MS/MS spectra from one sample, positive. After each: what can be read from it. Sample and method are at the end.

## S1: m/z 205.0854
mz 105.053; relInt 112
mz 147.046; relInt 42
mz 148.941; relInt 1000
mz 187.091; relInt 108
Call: Composition C12H13O3+; not identified further. A better scan would help confirm this. Some main peaks are unassigned, so the spectrum may be mixed. It comes off at 6.7 min.

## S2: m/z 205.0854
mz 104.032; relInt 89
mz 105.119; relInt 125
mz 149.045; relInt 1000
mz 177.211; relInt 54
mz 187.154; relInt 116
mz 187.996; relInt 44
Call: Ion formula probably C12H13O3+. A better scan would help confirm this. Some main peaks are unassigned, so the spectrum may be mixed. It comes off at 6.2 min.

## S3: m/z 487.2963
mz 319.109; relInt 176; label C17H20O4P+ (C12H24 lost)
mz 375.172; relInt 1000; label C21H28O4P+ (C8H16 lost)
mz 431.234; relInt 162; label C25H36O4P+ (C4H8 lost)
Call: Tentatively CC(C)(C)c1cc2c(c(C(C)(C)C)c1)OP(=O)(O)Oc1c(cc(C(C)(C)C)cc1C(C)(C)C)C2 (C29H43O4P, [M+H]+). Likely class: Organic phosphoric acids and derivatives. Estimated probability 0.53. It comes off at 6.4 min.
Ranked candidates for C29H43O4P [M+H]+: CC(C)(C)c1cc2c(c(C(C)(C)C)c1)OP(=O)(O)Oc1c(cc(C(C)(C)C)cc1C(C)(C)C)C2: 0.53; CC(C)(C)c1ccc2c(C(C)(C)C)c1Cc1c(C(C)(C)C)ccc(c1C(C)(C)C)OP(=O)(O)O2: 0.04; COP1(=O)Oc2c(cc(C(C)(C)C)cc2C(C)(C)C)-c2cc(C(C)(C)C)cc(C(C)(C)C)c2O1: 0.04; CC(C)(C)c1cc2c(c(C(C)(C)C)c1)Cc1c(cc(C(C)(C)C)cc1C(C)(C)C)OP(=O)(O)O2: 0.04; not listed: 0.35

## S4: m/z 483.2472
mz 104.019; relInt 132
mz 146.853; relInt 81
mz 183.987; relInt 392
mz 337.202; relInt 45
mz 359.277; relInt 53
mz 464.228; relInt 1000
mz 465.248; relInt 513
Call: Ion formula probably C23H41NaO7P+. This ion alone may not settle the call. It comes off at 6.9 min.

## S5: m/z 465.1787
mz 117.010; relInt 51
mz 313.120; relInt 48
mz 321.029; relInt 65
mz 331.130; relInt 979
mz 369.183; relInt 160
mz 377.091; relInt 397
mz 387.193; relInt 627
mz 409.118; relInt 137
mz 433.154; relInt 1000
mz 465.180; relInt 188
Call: Precursor loses CH4O to 433.154, C4H8 to 409.118. Candidate ion formulas, none certain: C20H35O8P2+, score 0.66. If right, neutral C20H34O8P2, [M+H]+. Under C20H35O8P2+: fragments: 433.154 C19H31O7P2+, 409.118 C16H27O8P2+, 377.091 C15H23O7P2+, 369.183 C19H30O5P+, 321.029 C11H15O7P2+, 313.120 C15H22O5P+. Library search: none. It comes off at 4.4 min.

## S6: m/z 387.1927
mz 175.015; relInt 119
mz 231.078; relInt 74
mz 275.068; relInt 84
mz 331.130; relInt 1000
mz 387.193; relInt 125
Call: Precursor loses C4H8 to 331.130. Candidate ion formulas, none certain: C19H32O6P+, score 0.41. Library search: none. It comes off at 4.0 min.

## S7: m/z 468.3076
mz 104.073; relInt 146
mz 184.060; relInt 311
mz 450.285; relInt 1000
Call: Ion formula probably C22H47NO7P+. Some main peaks are unassigned, so the spectrum may be mixed. It comes off at 6.2 min.

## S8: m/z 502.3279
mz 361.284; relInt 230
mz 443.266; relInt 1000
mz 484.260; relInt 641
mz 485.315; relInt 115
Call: Ion formula probably C26H49NO6P+. A better scan would help confirm this. It comes off at 6.9 min.

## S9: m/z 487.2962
mz 319.109; relInt 176; label C17H20O4P+ (C12H24 lost)
mz 375.172; relInt 1000; label C21H28O4P+ (C8H16 lost)
mz 431.234; relInt 153; label C25H36O4P+ (C4H8 lost)
Call: Tentatively CC(C)(C)c1cc2c(c(C(C)(C)C)c1)OP(=O)(O)Oc1c(cc(C(C)(C)C)cc1C(C)(C)C)C2 (C29H43O4P, [M+H]+). Likely class: Organic phosphoric acids and derivatives. Estimated probability 0.54. It comes off at 6.0 min.
Ranked candidates for C29H43O4P [M+H]+: CC(C)(C)c1cc2c(c(C(C)(C)C)c1)OP(=O)(O)Oc1c(cc(C(C)(C)C)cc1C(C)(C)C)C2: 0.54; CC(C)(C)c1ccc2c(C(C)(C)C)c1Cc1c(C(C)(C)C)ccc(c1C(C)(C)C)OP(=O)(O)O2: 0.04; COP1(=O)Oc2c(cc(C(C)(C)C)cc2C(C)(C)C)-c2cc(C(C)(C)C)cc(C(C)(C)C)c2O1: 0.04; CC(C)(C)c1cc2c(c(C(C)(C)C)c1)Cc1c(cc(C(C)(C)C)cc1C(C)(C)C)OP(=O)(O)O2: 0.04; not listed: 0.34

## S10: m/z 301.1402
mz 240.136; relInt 1000; label C13H20O4+•
mz 241.042; relInt 40
mz 245.058; relInt 50
mz 283.210; relInt 158
Call: Ion C16H22NaO4+, likely [M+Na]+ of C16H22O4; structure open. Likely class: Benzene and substituted derivatives. This ion alone may not settle the call. Estimated probability 0.76. It comes off at 6.4 min.

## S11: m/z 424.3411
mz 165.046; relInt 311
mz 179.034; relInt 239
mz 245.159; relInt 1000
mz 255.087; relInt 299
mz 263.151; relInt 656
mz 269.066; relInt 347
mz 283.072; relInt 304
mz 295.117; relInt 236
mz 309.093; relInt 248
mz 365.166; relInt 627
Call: Ion formula probably C25H46NO4+. It comes off at 6.6 min.

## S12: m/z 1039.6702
mz 104.107; relInt 527; label C5H14NO+
mz 184.073; relInt 1000; label C5H15NO4P+
mz 502.330; relInt 156
mz 520.340; relInt 790
mz 521.343; relInt 167
Call: Ion formula probably C52H101N2O14P2+. Likely class: Glycerophospholipids. Estimated probability 0.84. It comes off at 6.8 min.

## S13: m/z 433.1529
mz 117.010; relInt 219
mz 147.021; relInt 113; label C5H8O3P+
mz 165.031; relInt 29; label C5H10O4P+
mz 175.015; relInt 28; label C6H8O4P+
mz 244.998; relInt 35; label C5H11O7P2+ (C14H20 lost)
mz 321.029; relInt 256; label C11H15O7P2+ (C8H16 lost)
mz 347.081; relInt 48; label C14H21O6P2+ (C5H10O lost)
mz 377.091; relInt 615; label C15H23O7P2+ (C4H8 lost)
mz 433.154; relInt 1000; label precursor
Call: Ion formula probably C19H31O7P2+. Estimated probability 0.54. It comes off at 4.4 min.
Ranked candidates for C19H30O7P2 [M+H]+: CC(C)(C)c1ccc(OP2(=O)OCC3(COP(=O)(O)C3)CO2)c(C(C)(C)C)c1 (in silico): 0.16; not listed: 0.84

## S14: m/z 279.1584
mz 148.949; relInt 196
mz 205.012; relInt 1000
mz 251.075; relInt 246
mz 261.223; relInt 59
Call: Ion formula probably C16H23O4+. Some main peaks are unassigned, so the spectrum may be mixed. It comes off at 4.6 min.

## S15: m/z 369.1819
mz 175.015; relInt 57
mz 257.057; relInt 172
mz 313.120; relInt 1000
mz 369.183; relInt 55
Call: Ion formula probably C21H25N2O4+. A better scan would help confirm this. It comes off at 4.8 min.

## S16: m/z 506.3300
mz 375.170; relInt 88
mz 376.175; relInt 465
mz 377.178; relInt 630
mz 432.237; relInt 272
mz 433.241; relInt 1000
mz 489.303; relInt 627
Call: Precursor loses NH3 to 489.303. No confident formula. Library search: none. It comes off at 5.9 min.

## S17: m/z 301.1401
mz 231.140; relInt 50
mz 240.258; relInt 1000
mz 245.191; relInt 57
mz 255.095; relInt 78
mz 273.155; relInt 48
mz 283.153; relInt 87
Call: Composition C16H22NaO4+; not identified further. This ion alone may not settle the call. It comes off at 6.8 min.

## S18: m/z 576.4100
mz 121.065; relInt 236; label C8H9O+
mz 133.086; relInt 1000; label C6H13O3+
mz 147.081; relInt 131; label C10H11O+
mz 165.091; relInt 416; label C10H13O2+
mz 177.112; relInt 269; label C8H17O4+
mz 209.117; relInt 161; label C12H17O3+
mz 233.190; relInt 499; label C16H25O+
mz 277.216; relInt 934; label C18H29O2+
mz 321.242; relInt 103
mz 447.259; relInt 124; label C22H39O9+ (C8H19N lost)
Call: Tentatively Anapoe-X-114, CC(C)(C)CC(C)(C)c1ccc(OCCOCCOCCOCCOCCOCCOCCOCCO)cc1 (C30H54O9, [M+NH4]+). Likely class: Benzene and substituted derivatives. Estimated probability 0.61. It comes off at 5.9 min.
Ranked candidates for C30H54O9 [M+NH4]+: Anapoe-X-114, CC(C)(C)CC(C)(C)c1ccc(OCCOCCOCCOCCOCCOCCOCCOCCO)cc1: 0.61; not listed: 0.39

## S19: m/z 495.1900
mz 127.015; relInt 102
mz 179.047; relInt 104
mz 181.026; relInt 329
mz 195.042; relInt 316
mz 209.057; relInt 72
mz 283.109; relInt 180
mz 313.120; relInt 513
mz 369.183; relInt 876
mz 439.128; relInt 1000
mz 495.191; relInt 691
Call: Precursor loses C4H8 to 439.128. Candidate ion formulas, none certain: C21H37O9P2+, score 0.82. If right, neutral C21H36O9P2, [M+H]+. Under C21H37O9P2+: main product ions: 439.128 C17H29O9P2+, 369.183 C19H30O5P+, 313.120 C15H22O5P+, 283.109 C14H20O4P+, 209.057 C7H14O5P+, 195.042 C6H12O5P+, 181.026 C5H10O5P+, 179.047 C6H12O4P+, 127.015 C2H8O4P+. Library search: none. It comes off at 4.4 min.

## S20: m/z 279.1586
mz 149.023; relInt 1000; label C8H5O3+ (C8H18O lost)
Call: [M+H]+ of C16H22O4; a weak lead is Dibutyl phthalate, CCCCOC(=O)c1ccccc1C(=O)OCCCC or something close to it. Likely class: Benzene and substituted derivatives. Estimated probability 0.52. It comes off at 4.3 min.
Ranked candidates for C16H22O4 [M+H]+: Dibutyl phthalate, CCCCOC(=O)c1ccccc1C(=O)OCCCC: 0.52; Diisobutyl phthalate, CC(C)COC(=O)c1ccccc1C(=O)OCC(C)C: 0.07; MEHP, CCCCC(CC)COC(=O)c1ccccc1C(=O)O: 0.05; not listed: 0.36

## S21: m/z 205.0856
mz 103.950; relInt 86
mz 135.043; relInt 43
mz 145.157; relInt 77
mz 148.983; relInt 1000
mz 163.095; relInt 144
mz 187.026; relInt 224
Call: Composition C12H13O3+; not identified further. Possibly formed in the source. Some main peaks are unassigned, so the spectrum may be mixed. It comes off at 4.7 min.

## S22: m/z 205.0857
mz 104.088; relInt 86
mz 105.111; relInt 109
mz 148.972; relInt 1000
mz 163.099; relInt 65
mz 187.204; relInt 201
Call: Ion formula probably C12H13O3+. A better scan would help confirm this. Some main peaks are unassigned, so the spectrum may be mixed. It comes off at 5.3 min.

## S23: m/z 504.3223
mz 319.109; relInt 74; label C17H20O4P+ (C12H27N lost)
mz 375.172; relInt 1000; label C21H28O4P+ (C8H19N lost)
mz 431.234; relInt 703; label C25H36O4P+ (C4H11N lost)
mz 487.297; relInt 217; label C29H44O4P+ (NH3 lost)
Call: Ion formula probably C29H47NO4P+. Estimated probability 0.59. It comes off at 5.8 min.
Ranked candidates for C29H43O4P [M+NH4]+: CC(C)(C)c1cc2c(c(C(C)(C)C)c1)OP(=O)(O)Oc1c(cc(C(C)(C)C)cc1C(C)(C)C)C2: 0.47; not listed: 0.53

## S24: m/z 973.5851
mz 319.108; relInt 141; label C10H25O7P2+
mz 375.172; relInt 1000; label C21H28O4P+
mz 431.234; relInt 374
mz 487.296; relInt 69
Call: Ion formula probably C58H87O8P2+. Estimated probability 0.83. It comes off at 6.0 min.
Ranked candidates for C29H43O4P [2M+H]+: CC(C)(C)c1cc2c(c(C(C)(C)C)c1)OP(=O)(O)Oc1c(cc(C(C)(C)C)cc1C(C)(C)C)C2: 0.30; not listed: 0.70

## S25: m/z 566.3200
mz 146.982; relInt 562; label C2H5NaO4P+
mz 361.274; relInt 161; label C23H37O3+
mz 383.255; relInt 253
mz 507.248; relInt 1000; label C25H41NaO7P+ (C3H9N lost)
mz 566.321; relInt 207; label precursor
Call: Probably LPC 20:4, C28H50NO7P, as [M+Na]+. Estimated probability 0.85. It comes off at 6.5 min.

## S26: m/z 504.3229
mz 319.108; relInt 64; label C17H20O4P+ (C12H27N lost)
mz 375.172; relInt 1000; label C21H28O4P+ (C8H19N lost)
mz 431.234; relInt 688; label C25H36O4P+ (C4H11N lost)
mz 487.297; relInt 232; label C29H44O4P+ (NH3 lost)
mz 504.323; relInt 41; label precursor
Call: Ion formula probably C29H47NO4P+. Estimated probability 0.59. It comes off at 6.4 min.
Ranked candidates for C29H43O4P [M+NH4]+: CC(C)(C)c1cc2c(c(C(C)(C)C)c1)OP(=O)(O)Oc1c(cc(C(C)(C)C)cc1C(C)(C)C)C2: 0.47; not listed: 0.53

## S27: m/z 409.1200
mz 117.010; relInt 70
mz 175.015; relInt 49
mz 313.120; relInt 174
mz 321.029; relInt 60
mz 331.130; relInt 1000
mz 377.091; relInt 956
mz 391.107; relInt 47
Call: Reads as metal adduct ion. Estimated probability 0.80. It comes off at 4.2 min.

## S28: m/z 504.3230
mz 319.109; relInt 63; label C17H20O4P+ (C12H27N lost)
mz 375.172; relInt 1000; label C21H28O4P+ (C8H19N lost)
mz 431.234; relInt 688; label C25H36O4P+ (C4H11N lost)
mz 487.298; relInt 212; label C29H44O4P+ (NH3 lost)
Call: Ion formula probably C29H47NO4P+. Estimated probability 0.59. It comes off at 4.9 min.
Ranked candidates for C29H43O4P [M+NH4]+: CC(C)(C)c1cc2c(c(C(C)(C)C)c1)OP(=O)(O)Oc1c(cc(C(C)(C)C)cc1C(C)(C)C)C2: 0.47; not listed: 0.53

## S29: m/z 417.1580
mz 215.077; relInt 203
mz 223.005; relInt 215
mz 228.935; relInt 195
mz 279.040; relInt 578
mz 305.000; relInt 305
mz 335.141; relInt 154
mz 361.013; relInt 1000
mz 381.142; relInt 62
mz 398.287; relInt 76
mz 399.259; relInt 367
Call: Ion formula probably C19H31O6P2+. A better scan would help confirm this. Some main peaks are unassigned, so the spectrum may be mixed. It comes off at 6.6 min.

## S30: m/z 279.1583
mz 149.023; relInt 1000; label C8H5O3+ (C8H18O lost)
Call: [M+H]+ of C16H22O4; a weak lead is Dibutyl phthalate, CCCCOC(=O)c1ccccc1C(=O)OCCCC or something close to it. Likely class: Benzene and substituted derivatives. Estimated probability 0.51. It comes off at 6.9 min.
Ranked candidates for C16H22O4 [M+H]+: Dibutyl phthalate, CCCCOC(=O)c1ccccc1C(=O)OCCCC: 0.51; Diisobutyl phthalate, CC(C)COC(=O)c1ccccc1C(=O)OCC(C)C: 0.07; MEHP, CCCCC(CC)COC(=O)c1ccccc1C(=O)O: 0.05; not listed: 0.37

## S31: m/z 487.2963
mz 319.109; relInt 173; label C17H20O4P+ (C12H24 lost)
mz 375.172; relInt 1000; label C21H28O4P+ (C8H16 lost)
mz 431.234; relInt 162; label C25H36O4P+ (C4H8 lost)
Call: Tentatively CC(C)(C)c1cc2c(c(C(C)(C)C)c1)OP(=O)(O)Oc1c(cc(C(C)(C)C)cc1C(C)(C)C)C2 (C29H43O4P, [M+H]+). Likely class: Organic phosphoric acids and derivatives. Estimated probability 0.53. It comes off at 5.4 min.
Ranked candidates for C29H43O4P [M+H]+: CC(C)(C)c1cc2c(c(C(C)(C)C)c1)OP(=O)(O)Oc1c(cc(C(C)(C)C)cc1C(C)(C)C)C2: 0.53; CC(C)(C)c1ccc2c(C(C)(C)C)c1Cc1c(C(C)(C)C)ccc(c1C(C)(C)C)OP(=O)(O)O2: 0.04; COP1(=O)Oc2c(cc(C(C)(C)C)cc2C(C)(C)C)-c2cc(C(C)(C)C)cc(C(C)(C)C)c2O1: 0.04; CC(C)(C)c1cc2c(c(C(C)(C)C)c1)Cc1c(cc(C(C)(C)C)cc1C(C)(C)C)OP(=O)(O)O2: 0.04; not listed: 0.35

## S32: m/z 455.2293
mz 331.130; relInt 1000; label C18H15N6O+ (C7H12N2 lost)
mz 387.193; relInt 455; label C22H23N6O+ (C3H4N2 lost)
Call: Ion formula probably C25H27N8O+. A better scan would help confirm this. Estimated probability 0.69. It comes off at 4.6 min.

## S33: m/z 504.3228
mz 319.109; relInt 60; label C17H20O4P+ (C12H27N lost)
mz 375.172; relInt 1000; label C21H28O4P+ (C8H19N lost)
mz 431.234; relInt 712; label C25H36O4P+ (C4H11N lost)
mz 487.297; relInt 209; label C29H44O4P+ (NH3 lost)
Call: Ion formula probably C29H47NO4P+. Estimated probability 0.59. It comes off at 5.4 min.
Ranked candidates for C29H43O4P [M+NH4]+: CC(C)(C)c1cc2c(c(C(C)(C)C)c1)OP(=O)(O)Oc1c(cc(C(C)(C)C)cc1C(C)(C)C)C2: 0.47; not listed: 0.53

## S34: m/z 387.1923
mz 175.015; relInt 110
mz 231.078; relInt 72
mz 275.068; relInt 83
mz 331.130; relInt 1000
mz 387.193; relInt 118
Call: Precursor loses C4H8 to 331.130. Candidate ion formulas, none certain: C19H32O6P+, score 0.58; C24H28NaO3+, score 0.09. Under C19H32O6P+: peaks explained: 331.130 C15H24O6P+, 275.068 C11H16O6P+, 231.078 C10H16O4P+, 175.015 C6H8O4P+. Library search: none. It comes off at 4.5 min.

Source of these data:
MS platform: LTQ Velos ETD
This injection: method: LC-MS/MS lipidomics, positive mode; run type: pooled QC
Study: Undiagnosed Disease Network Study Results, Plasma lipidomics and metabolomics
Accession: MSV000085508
